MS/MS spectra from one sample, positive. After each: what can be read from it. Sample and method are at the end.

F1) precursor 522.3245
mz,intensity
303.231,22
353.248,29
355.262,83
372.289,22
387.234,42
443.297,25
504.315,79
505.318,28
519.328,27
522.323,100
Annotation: Not annotated. Elutes at 5.8 min.

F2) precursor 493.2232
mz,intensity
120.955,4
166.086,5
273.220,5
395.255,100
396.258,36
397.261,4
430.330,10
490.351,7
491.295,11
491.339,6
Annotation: Ion formula probably C24H38NaO7S+. (p = 0.76). Elutes at 4.7 min.
Peak assignments: m/z 395.255 C24H36NaO3+; m/z 273.220 C19H29O+

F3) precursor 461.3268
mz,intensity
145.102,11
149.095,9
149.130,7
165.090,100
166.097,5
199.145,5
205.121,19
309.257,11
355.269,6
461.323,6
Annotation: Ion formula probably C28H45O5+. (p = 0.56). Elutes at 7.3 min.
Peak assignments: m/z 461.323 C28H45O5+ precursor; m/z 309.257 C23H33+; m/z 205.121 C13H17O2+; m/z 165.090 C10H13O2+; m/z 149.095 C10H13O+

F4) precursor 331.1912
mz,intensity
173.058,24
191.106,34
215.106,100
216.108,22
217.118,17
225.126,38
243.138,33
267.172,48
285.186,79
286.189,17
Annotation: Tentatively Carnosol, CC(C)c1cc2c(c(O)c1O)C13CCCC(C)(C)C1CC2OC3=O (C20H26O4, [M+H]+). Class: Prenol lipids. (p = 0.63). Elutes at 6.0 min.
Possible structures for C20H26O4 [M+H]+ (probability): Carnosol, CC(C)c1cc2c(c(O)c1O)C13CCCC(C)(C)C1CC2OC3=O, p=0.63; CC(C)c1cc2c(c(O)c1O)C1C3CCC(C)(C)C1CC2OC3=O, p=0.05; CC(C)c1cc(O)c2c(c1O)C1CC3C(C)(C)CCCC23C(=O)O1, p=0.04; CC(C)C1=CC(=O)C2=C(CCC3C(C)(C)CCCC23C(=O)O)C1=O, p=0.03; none of these, p=0.25
Peak assignments: m/z 267.172 C19H23O+; m/z 225.126 C16H17O+; m/z 215.106 C14H15O2+; m/z 191.106 C12H15O2+; m/z 173.058 C11H9O2+

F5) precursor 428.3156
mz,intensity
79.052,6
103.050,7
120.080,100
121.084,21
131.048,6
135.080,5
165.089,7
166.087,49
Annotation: A weak lead: FA 18:2 amide of phenylalanine, C27H41NO3, [M+H]+. (p = 0.66). Elutes at 7.9 min.
Peak assignments: m/z 165.089 C10H13O2+; m/z 135.080 C9H11O+; m/z 131.048 C9H7O+; m/z 120.080 C8H10N+

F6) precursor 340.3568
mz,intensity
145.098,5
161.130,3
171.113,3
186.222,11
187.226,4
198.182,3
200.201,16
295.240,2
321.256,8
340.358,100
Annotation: Ion formula probably C22H46NO+. Elutes at 5.9 min.

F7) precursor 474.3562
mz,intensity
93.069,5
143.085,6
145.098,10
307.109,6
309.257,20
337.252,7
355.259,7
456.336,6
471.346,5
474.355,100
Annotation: Ion formula probably C29H48NO4+. (p = 0.77). Elutes at 7.6 min.
Peak assignments: m/z 474.355 C29H48NO4+ precursor; m/z 355.259 C24H35O2+; m/z 309.257 C23H33+; m/z 143.085 C11H11+; m/z 93.069 C7H9+

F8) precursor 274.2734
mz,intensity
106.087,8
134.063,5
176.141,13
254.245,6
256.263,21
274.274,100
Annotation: Ion formula probably C16H36NO2+. Elutes at 9.8 min.

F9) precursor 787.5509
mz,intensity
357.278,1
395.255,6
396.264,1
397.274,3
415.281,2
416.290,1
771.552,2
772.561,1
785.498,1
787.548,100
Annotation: Ion formula probably C48H76NaO7+. This ion alone may not settle the call. (p = 0.52). Elutes at 8.5 min.
Peak assignments: m/z 787.548 C48H76NaO7+ precursor; m/z 416.290 C26H40O4+•; m/z 396.264 C26H36O3+•; m/z 357.278 C24H37O2+

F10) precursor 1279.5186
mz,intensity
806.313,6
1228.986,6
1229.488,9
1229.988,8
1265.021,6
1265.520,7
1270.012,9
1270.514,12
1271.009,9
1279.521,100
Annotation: Unknown. Elutes at 5.1 min.

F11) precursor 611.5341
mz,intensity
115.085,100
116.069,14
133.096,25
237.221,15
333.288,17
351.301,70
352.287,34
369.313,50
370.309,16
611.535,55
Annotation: C36H71N2O5+; most likely C36H70N2O5 as [M+H]+. No structure assigned. Elutes at 9.0 min.

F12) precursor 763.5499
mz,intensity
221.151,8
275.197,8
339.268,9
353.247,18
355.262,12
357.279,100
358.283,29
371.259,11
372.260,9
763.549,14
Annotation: Ion formula probably C48H75O7+. This ion alone may not settle the call. Elutes at 7.7 min.

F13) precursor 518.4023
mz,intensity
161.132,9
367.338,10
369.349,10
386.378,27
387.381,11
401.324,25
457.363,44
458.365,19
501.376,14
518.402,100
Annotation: Low-mass fragments fit 161.132 C12H17+. Elutes at 10.3 min.

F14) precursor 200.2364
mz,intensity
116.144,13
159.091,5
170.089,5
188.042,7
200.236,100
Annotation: Ion formula probably C13H30N+. Elutes at 11.5 min.

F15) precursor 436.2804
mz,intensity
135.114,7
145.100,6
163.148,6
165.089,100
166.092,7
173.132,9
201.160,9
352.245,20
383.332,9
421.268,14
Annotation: Low-mass fragments fit 173.132 C13H17+, 163.148 C12H19+, 145.100 C11H13+. Elutes at 6.2 min.

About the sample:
Organism: Homo sapiens
Mass spectrometer: maXis
Preparation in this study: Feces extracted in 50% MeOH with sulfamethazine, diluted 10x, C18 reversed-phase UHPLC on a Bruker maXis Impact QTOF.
Sample: method: C18 RP-UHPLC, Bruker maXis Impact; clinical group: HIV infection with opioid and methamphetamine addiction; extract: 50% methanol; treatment: no buffer; material: feces
Dataset: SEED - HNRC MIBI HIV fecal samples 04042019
Keywords: CMI, SEED, HIV, fecal, Human
